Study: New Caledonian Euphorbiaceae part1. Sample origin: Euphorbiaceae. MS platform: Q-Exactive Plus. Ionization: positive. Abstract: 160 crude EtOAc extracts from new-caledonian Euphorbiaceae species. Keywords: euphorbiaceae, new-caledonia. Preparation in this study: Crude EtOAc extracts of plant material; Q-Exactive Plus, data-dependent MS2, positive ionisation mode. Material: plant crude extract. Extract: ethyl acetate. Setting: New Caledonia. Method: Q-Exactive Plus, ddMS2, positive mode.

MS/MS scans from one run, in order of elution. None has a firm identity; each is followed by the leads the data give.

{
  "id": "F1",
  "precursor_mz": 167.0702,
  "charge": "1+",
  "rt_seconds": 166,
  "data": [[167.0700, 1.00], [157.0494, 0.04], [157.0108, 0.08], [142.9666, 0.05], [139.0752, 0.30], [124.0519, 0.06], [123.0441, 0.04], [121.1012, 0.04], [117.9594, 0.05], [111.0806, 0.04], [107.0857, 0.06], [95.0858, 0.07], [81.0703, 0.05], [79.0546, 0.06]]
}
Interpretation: Small ions: 123.0441 C7H7O2+, 111.0806 C7H11O+, 107.0857 C8H11+, 95.0858 C7H11+, 81.0703 C6H9+, 79.0546 C6H7+. Formula: undetermined. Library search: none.

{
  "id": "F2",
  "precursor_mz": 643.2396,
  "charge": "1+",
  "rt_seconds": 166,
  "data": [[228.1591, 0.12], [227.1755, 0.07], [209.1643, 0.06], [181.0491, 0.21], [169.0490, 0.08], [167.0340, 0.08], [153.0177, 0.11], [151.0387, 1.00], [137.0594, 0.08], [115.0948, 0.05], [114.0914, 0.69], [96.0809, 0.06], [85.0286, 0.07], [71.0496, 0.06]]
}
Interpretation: Small ions: 114.0914 C6H12NO+, 96.0809 C6H10N+, 85.0286 C4H5O2+, 71.0496 C4H7O+. Formula: undetermined. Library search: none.

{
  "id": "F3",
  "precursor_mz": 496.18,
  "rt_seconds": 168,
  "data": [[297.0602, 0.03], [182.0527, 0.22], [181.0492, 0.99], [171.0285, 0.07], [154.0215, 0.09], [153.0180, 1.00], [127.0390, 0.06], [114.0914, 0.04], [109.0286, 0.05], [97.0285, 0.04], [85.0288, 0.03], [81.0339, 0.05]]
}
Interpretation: Small ions: 127.0390 C6H7O3+, 109.0286 C6H5O2+, 81.0339 C5H5O+. Formula: undetermined. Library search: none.

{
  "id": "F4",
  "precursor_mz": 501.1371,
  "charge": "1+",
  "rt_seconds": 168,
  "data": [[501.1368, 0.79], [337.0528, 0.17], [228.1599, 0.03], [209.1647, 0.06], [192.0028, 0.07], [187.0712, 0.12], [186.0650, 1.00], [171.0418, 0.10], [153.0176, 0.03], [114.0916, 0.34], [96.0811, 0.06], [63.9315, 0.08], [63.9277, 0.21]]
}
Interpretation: Small ions: 114.0916 C6H12NO+, 96.0811 C6H10N+. Formula: undetermined. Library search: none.

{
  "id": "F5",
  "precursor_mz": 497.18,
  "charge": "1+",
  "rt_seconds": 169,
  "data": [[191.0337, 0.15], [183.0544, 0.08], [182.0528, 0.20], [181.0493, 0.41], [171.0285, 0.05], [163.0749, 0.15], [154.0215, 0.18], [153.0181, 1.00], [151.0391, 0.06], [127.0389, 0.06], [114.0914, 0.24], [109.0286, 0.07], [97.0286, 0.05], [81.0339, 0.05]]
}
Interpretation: Small ions: 114.0914 C6H12NO+, 109.0286 C6H5O2+, 97.0286 C5H5O2+, 81.0339 C5H5O+. Formula: undetermined. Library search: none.

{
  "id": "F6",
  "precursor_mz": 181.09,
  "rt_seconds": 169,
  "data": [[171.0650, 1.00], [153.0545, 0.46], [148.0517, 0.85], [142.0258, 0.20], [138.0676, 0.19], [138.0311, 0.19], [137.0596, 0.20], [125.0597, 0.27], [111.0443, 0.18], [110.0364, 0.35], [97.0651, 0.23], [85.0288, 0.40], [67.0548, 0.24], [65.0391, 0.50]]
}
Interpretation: Formula: undetermined. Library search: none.

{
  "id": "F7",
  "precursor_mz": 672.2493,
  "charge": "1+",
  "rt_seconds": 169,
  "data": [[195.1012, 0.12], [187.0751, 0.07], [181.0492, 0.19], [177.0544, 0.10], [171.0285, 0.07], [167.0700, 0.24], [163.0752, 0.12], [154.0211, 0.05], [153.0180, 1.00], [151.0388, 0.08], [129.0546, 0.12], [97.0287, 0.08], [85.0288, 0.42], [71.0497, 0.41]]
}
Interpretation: Small ions: 129.0546 C6H9O3+, 97.0287 C5H5O2+, 85.0288 C4H5O2+, 71.0497 C4H7O+. Formula: undetermined. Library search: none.

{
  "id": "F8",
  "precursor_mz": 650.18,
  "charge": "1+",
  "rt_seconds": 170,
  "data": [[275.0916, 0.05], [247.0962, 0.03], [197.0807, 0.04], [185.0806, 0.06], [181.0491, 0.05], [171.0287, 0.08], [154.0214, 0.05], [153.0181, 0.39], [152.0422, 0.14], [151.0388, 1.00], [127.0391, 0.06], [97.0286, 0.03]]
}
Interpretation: Composition C30H33O16+; not identified further. Class: Tannins. The selected precursor is its M+1 isotope peak. Confidence 0.92.

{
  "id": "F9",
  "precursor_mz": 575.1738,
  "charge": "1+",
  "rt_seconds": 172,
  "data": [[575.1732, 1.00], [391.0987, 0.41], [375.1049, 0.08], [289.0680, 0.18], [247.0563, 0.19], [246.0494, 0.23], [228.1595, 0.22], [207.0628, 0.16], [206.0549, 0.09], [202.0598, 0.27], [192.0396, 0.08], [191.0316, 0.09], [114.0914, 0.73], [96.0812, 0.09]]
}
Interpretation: Small ions: 114.0914 C6H12NO+, 96.0812 C6H10N+. Formula: undetermined. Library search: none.

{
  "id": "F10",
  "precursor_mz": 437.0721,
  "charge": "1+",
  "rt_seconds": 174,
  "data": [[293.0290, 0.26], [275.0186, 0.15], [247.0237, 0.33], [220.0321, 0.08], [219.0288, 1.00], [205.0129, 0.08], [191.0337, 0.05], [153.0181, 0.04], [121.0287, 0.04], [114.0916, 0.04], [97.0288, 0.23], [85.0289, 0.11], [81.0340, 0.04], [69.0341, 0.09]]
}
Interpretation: Small ions: 97.0288 C5H5O2+, 85.0289 C4H5O2+, 69.0341 C4H5O+. Formula: undetermined. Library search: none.

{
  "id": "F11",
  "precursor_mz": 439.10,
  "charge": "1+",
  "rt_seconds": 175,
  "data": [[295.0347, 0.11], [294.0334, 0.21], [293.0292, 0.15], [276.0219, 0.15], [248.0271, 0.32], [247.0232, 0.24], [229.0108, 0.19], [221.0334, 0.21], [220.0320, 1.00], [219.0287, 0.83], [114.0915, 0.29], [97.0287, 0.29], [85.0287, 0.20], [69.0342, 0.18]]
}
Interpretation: Small ions: 114.0915 C6H12NO+, 97.0287 C5H5O2+, 85.0287 C4H5O2+, 69.0342 C4H5O+. Formula: undetermined. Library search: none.

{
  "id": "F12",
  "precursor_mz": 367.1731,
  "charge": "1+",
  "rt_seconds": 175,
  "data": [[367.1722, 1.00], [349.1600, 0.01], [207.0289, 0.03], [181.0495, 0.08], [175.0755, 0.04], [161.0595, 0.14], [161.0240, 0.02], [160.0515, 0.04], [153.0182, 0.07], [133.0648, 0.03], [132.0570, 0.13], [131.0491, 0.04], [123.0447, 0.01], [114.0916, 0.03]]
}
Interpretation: Small ions: 123.0447 C7H7O2+, 114.0916 C6H12NO+. Formula: undetermined. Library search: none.

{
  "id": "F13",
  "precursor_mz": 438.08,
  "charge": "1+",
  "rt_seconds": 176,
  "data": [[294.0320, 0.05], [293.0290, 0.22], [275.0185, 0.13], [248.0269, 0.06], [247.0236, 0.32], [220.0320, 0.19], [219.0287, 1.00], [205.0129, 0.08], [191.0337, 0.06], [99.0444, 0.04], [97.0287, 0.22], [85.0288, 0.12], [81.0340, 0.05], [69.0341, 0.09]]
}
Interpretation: Small ions: 97.0287 C5H5O2+, 85.0288 C4H5O2+, 81.0340 C5H5O+, 69.0341 C4H5O+. Formula: undetermined. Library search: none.

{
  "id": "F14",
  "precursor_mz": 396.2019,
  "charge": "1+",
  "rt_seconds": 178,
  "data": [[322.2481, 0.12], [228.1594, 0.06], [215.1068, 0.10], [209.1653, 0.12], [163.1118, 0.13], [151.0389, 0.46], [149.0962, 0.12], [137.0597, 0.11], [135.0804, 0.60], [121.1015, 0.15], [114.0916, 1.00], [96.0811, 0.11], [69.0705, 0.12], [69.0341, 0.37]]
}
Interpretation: Small ions: 163.1118 C11H15O+, 149.0962 C10H13O+, 135.0804 C9H11O+, 114.0916 C6H12NO+, 96.0811 C6H10N+, 69.0705 C5H9+, 69.0341 C4H5O+. Formula: undetermined. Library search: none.

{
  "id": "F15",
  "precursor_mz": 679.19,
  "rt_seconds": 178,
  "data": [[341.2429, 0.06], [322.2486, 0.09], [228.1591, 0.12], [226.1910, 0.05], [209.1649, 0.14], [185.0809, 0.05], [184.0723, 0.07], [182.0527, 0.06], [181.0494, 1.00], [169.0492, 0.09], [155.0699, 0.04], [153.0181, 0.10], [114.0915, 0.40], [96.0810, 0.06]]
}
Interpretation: Small ions: 114.0915 C6H12NO+, 96.0810 C6H10N+. Formula: undetermined. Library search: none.

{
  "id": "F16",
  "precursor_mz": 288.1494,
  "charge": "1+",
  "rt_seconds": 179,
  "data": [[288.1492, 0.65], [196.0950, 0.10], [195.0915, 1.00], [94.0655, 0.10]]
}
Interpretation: Small ions: 94.0655 C6H8N+. Formula: undetermined. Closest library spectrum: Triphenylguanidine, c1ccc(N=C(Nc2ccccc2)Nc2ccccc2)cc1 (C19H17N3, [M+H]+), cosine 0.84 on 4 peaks; too weak to name it.

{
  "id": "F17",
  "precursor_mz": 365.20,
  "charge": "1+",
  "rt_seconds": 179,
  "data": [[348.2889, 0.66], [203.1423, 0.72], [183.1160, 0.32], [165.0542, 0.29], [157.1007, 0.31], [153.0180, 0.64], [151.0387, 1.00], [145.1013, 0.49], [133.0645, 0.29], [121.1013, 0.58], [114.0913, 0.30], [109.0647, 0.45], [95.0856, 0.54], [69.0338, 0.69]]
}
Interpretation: Small ions: 145.1013 C11H13+, 114.0913 C6H12NO+, 109.0647 C7H9O+, 95.0856 C7H11+, 69.0338 C4H5O+. Formula: undetermined. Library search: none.

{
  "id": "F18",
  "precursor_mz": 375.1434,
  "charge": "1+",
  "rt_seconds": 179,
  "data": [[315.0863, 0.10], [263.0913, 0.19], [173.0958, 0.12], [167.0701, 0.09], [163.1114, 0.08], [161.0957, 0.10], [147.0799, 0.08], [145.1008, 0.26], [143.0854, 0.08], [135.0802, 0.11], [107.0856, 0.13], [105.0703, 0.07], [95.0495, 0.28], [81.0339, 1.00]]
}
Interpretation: Small ions: 145.1008 C11H13+, 143.0854 C11H11+, 107.0856 C8H11+, 105.0703 C8H9+, 95.0495 C6H7O+, 81.0339 C5H5O+. Formula: undetermined. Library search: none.

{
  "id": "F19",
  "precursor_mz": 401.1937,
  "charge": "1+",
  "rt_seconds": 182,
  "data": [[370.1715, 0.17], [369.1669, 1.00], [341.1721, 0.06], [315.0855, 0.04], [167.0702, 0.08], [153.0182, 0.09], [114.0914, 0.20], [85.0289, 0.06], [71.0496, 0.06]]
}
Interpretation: Small ions: 114.0914 C6H12NO+, 85.0289 C4H5O2+, 71.0496 C4H7O+. Formula: undetermined. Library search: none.

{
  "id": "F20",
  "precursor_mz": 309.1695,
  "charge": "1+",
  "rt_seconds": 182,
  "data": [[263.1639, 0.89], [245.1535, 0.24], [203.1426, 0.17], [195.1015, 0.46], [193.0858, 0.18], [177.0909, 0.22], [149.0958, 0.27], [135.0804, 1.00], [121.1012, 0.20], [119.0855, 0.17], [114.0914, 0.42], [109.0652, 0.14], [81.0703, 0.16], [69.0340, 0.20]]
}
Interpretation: Small ions: 135.0804 C9H11O+, 119.0855 C9H11+, 114.0914 C6H12NO+, 109.0652 C7H9O+, 81.0703 C6H9+, 69.0340 C4H5O+. Formula: undetermined. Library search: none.

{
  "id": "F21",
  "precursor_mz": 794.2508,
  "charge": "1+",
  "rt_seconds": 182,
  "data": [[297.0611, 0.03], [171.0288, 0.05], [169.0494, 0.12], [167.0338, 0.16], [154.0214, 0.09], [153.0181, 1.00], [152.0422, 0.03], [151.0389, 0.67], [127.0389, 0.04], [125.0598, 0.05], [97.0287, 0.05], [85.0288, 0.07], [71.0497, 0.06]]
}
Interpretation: Small ions: 97.0287 C5H5O2+, 85.0288 C4H5O2+, 71.0497 C4H7O+. Formula: undetermined. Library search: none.

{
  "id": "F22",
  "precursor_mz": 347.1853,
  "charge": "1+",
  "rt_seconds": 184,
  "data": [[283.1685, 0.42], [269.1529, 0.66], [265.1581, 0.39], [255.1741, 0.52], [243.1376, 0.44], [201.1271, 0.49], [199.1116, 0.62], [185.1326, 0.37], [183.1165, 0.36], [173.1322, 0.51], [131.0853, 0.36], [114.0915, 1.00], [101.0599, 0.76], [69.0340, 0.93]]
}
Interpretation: Small ions: 173.1322 C13H17+, 131.0853 C10H11+, 114.0915 C6H12NO+, 101.0599 C5H9O2+, 69.0340 C4H5O+. Formula: undetermined. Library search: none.

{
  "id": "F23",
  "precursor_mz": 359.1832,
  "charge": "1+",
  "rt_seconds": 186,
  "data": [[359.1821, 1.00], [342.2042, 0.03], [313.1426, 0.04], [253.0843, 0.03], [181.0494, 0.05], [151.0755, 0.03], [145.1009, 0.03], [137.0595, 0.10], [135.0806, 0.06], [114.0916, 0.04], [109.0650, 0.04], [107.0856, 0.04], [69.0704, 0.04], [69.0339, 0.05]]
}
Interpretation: Small ions: 145.1009 C11H13+, 135.0806 C9H11O+, 114.0916 C6H12NO+, 109.0650 C7H9O+, 107.0856 C8H11+, 69.0704 C5H9+, 69.0339 C4H5O+. Formula: undetermined. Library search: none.

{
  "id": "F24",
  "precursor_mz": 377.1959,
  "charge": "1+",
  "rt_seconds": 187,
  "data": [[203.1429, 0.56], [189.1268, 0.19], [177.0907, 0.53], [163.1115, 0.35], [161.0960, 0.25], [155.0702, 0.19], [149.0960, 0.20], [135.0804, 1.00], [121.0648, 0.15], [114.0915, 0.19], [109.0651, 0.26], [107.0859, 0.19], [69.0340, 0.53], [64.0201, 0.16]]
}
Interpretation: Small ions: 135.0804 C9H11O+, 121.0648 C8H9O+, 114.0915 C6H12NO+, 109.0651 C7H9O+, 107.0859 C8H11+, 69.0340 C4H5O+. Formula: undetermined. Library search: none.

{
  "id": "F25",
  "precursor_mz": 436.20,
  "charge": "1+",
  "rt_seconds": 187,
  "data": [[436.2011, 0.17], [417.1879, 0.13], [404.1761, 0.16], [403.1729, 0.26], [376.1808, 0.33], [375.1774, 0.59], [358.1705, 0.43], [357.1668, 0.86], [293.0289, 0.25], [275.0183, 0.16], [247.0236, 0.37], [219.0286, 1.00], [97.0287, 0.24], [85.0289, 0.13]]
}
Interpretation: Tentative composition C21H32NaO8+. The selected precursor is its M+1 isotope peak. Confidence 0.54.

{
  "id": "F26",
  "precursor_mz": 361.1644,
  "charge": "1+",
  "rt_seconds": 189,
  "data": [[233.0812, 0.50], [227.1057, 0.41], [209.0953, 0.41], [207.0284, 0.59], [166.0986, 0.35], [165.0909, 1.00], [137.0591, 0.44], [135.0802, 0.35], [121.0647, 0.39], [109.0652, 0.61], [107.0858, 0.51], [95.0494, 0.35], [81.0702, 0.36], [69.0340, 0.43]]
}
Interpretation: Small ions: 121.0647 C8H9O+, 109.0652 C7H9O+, 107.0858 C8H11+, 95.0494 C6H7O+, 81.0702 C6H9+, 69.0340 C4H5O+. Formula: undetermined. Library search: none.

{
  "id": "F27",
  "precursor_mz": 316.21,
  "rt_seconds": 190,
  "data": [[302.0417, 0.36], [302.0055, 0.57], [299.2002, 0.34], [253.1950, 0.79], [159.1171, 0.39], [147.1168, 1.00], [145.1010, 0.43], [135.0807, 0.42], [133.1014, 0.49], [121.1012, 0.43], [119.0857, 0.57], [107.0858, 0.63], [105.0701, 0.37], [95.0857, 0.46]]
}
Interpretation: Small ions: 159.1171 C12H15+, 147.1168 C11H15+, 145.1010 C11H13+, 133.1014 C10H13+, 119.0857 C9H11+, 107.0858 C8H11+, 105.0701 C8H9+, 95.0857 C7H11+. Formula: undetermined. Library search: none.

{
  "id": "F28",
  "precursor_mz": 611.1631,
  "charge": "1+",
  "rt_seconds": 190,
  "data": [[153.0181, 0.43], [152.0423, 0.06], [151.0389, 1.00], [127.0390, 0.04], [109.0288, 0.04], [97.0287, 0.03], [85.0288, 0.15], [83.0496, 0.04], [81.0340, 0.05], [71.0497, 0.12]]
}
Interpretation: Small ions: 85.0288 C4H5O2+, 71.0497 C4H7O+. Formula: undetermined. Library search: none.

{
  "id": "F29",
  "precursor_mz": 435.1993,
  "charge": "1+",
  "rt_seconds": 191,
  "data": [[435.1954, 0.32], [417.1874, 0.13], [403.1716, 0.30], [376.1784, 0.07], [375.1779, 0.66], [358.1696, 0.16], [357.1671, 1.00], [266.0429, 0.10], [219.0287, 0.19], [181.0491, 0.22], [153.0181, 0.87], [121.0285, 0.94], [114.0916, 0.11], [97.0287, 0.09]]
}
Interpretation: Small ions: 114.0916 C6H12NO+, 97.0287 C5H5O2+. Formula: undetermined. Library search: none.
